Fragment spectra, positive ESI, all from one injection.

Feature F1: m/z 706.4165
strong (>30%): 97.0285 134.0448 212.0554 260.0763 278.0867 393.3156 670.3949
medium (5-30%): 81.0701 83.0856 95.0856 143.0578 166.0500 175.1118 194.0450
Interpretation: Best ion formula, uncertain: C38H60NO11+. Retention time: 11.4 min.

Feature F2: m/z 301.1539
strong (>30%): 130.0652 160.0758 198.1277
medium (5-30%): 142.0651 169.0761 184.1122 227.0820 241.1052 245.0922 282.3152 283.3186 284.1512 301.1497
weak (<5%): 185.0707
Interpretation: Tentatively COC(=O)C(Cc1c[nH]c2c(CC=C(C)C)cccc12)=NO (C17H20N2O3, [M+H]+). Retention time: 11.4 min.
Possible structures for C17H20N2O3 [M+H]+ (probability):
- COC(=O)C(Cc1c[nH]c2c(CC=C(C)C)cccc12)=NO (56%)
- not listed (44%)

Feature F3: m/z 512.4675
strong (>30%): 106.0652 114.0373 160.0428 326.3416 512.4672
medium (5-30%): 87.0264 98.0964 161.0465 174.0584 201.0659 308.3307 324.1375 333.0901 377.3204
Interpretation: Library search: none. No formula scored well. By mass alone: 106.0652 C7H8N+, 98.0964 C6H12N+. Retention time: 11.4 min.

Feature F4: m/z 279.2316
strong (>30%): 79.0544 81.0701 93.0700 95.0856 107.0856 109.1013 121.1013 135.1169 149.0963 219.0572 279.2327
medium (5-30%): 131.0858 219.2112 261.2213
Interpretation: Composition C18H31O2+; not identified further. Retention time: 11.4 min.

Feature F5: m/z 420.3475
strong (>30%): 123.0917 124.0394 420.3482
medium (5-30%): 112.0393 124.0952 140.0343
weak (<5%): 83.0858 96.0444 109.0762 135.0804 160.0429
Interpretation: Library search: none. No formula scored well. By mass alone: 140.0343 C6H6NO3+, 124.0394 C6H6NO2+, 123.0917 C7H11N2+, 112.0393 C5H6NO2+. Retention time: 11.4 min.

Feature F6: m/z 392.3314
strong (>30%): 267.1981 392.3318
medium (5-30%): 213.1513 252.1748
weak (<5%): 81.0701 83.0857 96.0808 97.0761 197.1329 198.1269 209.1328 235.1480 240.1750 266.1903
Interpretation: Ion C28H42N+, likely [M+H]+ of C28H41N; structure open. Retention time: 11.4 min.

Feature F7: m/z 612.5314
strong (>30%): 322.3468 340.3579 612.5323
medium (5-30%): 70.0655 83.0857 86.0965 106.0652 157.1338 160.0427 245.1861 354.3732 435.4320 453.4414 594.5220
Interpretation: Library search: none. Formula candidates: C35H70N3O5+ 0.42. By mass alone: 157.1338 C8H17N2O+, 106.0652 C7H8N+, 86.0965 C5H12N+, 83.0857 C6H11+, 70.0655 C4H8N+. Often a marker: 86.0965 (leucine or isoleucine immonium); isomers are possible. Retention time: 11.5 min.

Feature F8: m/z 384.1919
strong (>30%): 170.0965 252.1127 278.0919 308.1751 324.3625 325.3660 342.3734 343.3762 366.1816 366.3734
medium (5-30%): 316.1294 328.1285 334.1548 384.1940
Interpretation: Best ion formula, uncertain: C21H26N3O4+. Retention time: 11.5 min.

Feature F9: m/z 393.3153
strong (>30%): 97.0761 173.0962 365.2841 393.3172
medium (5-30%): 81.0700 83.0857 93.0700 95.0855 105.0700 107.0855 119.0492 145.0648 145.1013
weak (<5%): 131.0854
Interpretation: Composition C28H41O+; not identified further. A better scan would help confirm this. Retention time: 11.5 min.

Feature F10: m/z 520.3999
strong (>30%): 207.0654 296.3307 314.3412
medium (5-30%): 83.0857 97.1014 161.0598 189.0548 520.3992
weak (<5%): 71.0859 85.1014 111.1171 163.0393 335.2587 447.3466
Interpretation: Best ion formula, uncertain: C31H54NO5+. Retention time: 11.6 min.

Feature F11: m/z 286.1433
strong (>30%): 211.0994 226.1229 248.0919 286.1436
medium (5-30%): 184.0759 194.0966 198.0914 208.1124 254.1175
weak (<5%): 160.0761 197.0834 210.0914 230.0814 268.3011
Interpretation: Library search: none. No formula scored well. Losses from the precursor: CH4O to 254.1175, C2H4O2 to 226.1229. Retention time: 11.6 min.

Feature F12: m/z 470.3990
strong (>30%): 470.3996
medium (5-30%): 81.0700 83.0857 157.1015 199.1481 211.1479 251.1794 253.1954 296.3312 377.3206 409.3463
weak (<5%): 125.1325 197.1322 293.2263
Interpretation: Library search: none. Formula candidates: C31H52NO2+ 0.89. If right, neutral C31H51NO2, [M+H]+. By mass alone: 157.1015 C12H13+, 125.1325 C9H17+, 83.0857 C6H11+, 81.0700 C6H9+. Retention time: 11.6 min.

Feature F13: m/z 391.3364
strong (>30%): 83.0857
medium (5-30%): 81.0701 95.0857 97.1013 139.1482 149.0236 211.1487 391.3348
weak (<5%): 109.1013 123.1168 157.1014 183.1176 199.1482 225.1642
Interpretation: Best ion formula, uncertain: C29H43+. Retention time: 11.6 min.

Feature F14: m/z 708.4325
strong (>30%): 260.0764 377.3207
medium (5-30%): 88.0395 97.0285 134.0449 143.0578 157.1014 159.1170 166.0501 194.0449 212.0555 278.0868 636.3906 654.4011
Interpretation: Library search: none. Formula candidates: C38H62NO11+ 0.82. If right, neutral C38H61NO11, [M+H]+. By mass alone: 159.1170 C12H15+, 157.1014 C12H13+, 97.0285 C5H5O2+, 88.0395 C3H6NO2+. Retention time: 11.6 min.

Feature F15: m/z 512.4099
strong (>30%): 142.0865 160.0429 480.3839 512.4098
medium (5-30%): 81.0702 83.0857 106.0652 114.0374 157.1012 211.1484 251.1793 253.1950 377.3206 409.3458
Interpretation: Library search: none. No formula scored well. Losses from the precursor: CH4O to 480.3839. By mass alone: 157.1012 C12H13+, 142.0865 C7H12NO2+, 106.0652 C7H8N+, 83.0857 C6H11+, 81.0702 C6H9+. Retention time: 11.6 min.

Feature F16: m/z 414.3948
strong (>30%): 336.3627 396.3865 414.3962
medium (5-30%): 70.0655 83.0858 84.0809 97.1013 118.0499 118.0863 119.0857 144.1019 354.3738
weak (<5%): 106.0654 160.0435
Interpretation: Ion C25H52NO3+, likely [M+H]+ of C25H51NO3; structure open. Retention time: 11.6 min.

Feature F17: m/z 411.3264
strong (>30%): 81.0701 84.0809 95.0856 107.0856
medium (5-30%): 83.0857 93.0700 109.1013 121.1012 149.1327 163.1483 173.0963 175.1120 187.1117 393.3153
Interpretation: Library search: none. No formula scored well. Losses from the precursor: H2O to 393.3153. By mass alone: 121.1012 C9H13+, 109.1013 C8H13+, 107.0856 C8H11+, 95.0856 C7H11+, 93.0700 C7H9+, 84.0809 C5H10N+, 83.0857 C6H11+, 81.0701 C6H9+. Often a marker: 84.0809 (lysine or pipecolate immonium); isomers are possible. Retention time: 11.7 min.

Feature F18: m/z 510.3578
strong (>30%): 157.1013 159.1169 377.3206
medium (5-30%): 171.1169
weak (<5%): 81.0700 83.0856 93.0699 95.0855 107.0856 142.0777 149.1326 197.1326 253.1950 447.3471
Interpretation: Best ion formula, uncertain: C32H48NO4+. Retention time: 11.8 min.

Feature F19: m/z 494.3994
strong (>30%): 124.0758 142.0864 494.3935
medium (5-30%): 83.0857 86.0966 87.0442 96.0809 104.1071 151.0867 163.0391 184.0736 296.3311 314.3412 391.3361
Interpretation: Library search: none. Formula candidates: C33H52NO2+ 0.71. By mass alone: 142.0864 C7H12NO2+, 124.0758 C7H10NO+, 104.1071 C5H14NO+, 96.0809 C6H10N+, 87.0442 C4H7O2+, 86.0966 C5H12N+, 83.0857 C6H11+. Retention time: 11.8 min.

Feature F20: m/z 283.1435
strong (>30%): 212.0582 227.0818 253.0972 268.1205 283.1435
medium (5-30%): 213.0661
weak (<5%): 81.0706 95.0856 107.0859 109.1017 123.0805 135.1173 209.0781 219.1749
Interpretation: Best ion formula, uncertain: C17H19N2O2+. Retention time: 11.9 min.

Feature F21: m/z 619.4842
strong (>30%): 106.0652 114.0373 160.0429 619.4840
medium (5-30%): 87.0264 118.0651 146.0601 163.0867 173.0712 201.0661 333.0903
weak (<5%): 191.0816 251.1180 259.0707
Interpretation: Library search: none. No formula scored well. By mass alone: 118.0651 C8H8N+, 106.0652 C7H8N+. Retention time: 11.9 min.

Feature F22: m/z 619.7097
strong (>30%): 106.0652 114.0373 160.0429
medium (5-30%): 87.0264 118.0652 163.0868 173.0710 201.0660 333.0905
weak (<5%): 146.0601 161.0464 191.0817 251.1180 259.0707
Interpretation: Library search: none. No formula scored well. By mass alone: 118.0652 C8H8N+, 106.0652 C7H8N+. Retention time: 11.9 min.

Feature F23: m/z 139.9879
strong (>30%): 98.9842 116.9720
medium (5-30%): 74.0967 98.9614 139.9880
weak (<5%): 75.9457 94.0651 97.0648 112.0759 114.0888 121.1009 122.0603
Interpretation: Likely inorganic or metal-containing ion. Retention time: 12.0 min.

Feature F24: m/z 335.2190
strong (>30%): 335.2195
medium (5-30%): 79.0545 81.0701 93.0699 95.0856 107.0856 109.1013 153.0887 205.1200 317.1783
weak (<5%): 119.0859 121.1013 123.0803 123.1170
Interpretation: Ion C18H32NaO4+, likely [M+Na]+ of C18H32O4; structure open. A better scan would help confirm this. Retention time: 12.2 min.

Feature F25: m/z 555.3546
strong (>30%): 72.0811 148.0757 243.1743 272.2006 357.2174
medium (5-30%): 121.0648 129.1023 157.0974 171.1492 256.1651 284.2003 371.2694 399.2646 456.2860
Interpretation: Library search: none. Formula candidates: C31H47N4O5+ 0.13. By mass alone: 171.1492 C9H19N2O+, 157.0974 C7H13N2O2+, 129.1023 C6H13N2O+, 121.0648 C8H9O+, 72.0811 C4H10N+. Retention time: 12.2 min.

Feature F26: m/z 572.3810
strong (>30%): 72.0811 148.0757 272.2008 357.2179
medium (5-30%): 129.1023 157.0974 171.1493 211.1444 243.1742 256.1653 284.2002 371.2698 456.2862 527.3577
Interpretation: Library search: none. Formula candidates: C31H50N5O5+ 0.61. If right, neutral C31H49N5O5, [M+H]+. By mass alone: 171.1493 C9H19N2O+, 157.0974 C7H13N2O2+, 129.1023 C6H13N2O+, 72.0811 C4H10N+. Retention time: 12.2 min.

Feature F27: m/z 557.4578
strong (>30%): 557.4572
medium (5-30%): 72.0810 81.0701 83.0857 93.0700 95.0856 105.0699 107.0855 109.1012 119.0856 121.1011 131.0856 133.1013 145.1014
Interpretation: Best ion formula, uncertain: C36H61O4+. Retention time: 12.2 min.

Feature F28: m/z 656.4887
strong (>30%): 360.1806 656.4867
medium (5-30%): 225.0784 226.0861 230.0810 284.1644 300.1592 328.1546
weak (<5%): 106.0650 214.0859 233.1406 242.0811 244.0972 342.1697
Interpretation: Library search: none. Formula candidates: C40H66NO6+ 0.79. By mass alone: 106.0650 C7H8N+. Retention time: 12.3 min.

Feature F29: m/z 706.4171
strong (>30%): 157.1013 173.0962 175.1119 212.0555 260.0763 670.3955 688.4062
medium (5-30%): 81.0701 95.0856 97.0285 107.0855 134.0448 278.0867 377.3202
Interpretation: Best ion formula, uncertain: C38H60NO11+. Retention time: 12.3 min.

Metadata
Organism: Penicillium
Instrument: Q Exactive
Extract: methanol-water (1:1)
Method: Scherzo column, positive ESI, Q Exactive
Time: 1 month
Material: fungal Mycelia
Title: Tomato Endophyte Positive Mode
Repository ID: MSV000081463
